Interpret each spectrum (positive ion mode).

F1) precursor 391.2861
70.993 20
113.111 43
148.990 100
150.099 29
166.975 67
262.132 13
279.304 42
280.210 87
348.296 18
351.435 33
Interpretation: Ion formula probably C24H39O4+. This scan alone may not settle the call. Much of the strong signal is not assigned to this ion. Elutes at 2.0 min.

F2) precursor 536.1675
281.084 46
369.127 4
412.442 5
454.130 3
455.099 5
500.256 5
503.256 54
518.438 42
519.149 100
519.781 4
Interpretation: Reads as siloxane background ion. This scan alone may not settle the call. Estimated probability 0.93. Elutes at 1.8 min.

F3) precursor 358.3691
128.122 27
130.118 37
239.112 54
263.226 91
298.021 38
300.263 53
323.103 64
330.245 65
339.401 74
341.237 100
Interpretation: Ion formula probably C22H48NO2+. Much of the strong signal is not assigned to this ion. Elutes at 1.9 min.

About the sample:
Organism or sample type: Homo sapiens
Instrument: LTQ Orbitrap Velos
Study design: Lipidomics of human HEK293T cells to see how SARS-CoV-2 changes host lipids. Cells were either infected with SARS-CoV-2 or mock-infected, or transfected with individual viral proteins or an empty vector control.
Treatment: viral protein NSP11 plasmid
Time: 48 h
Material: cells
Strain: HEK293T
Study: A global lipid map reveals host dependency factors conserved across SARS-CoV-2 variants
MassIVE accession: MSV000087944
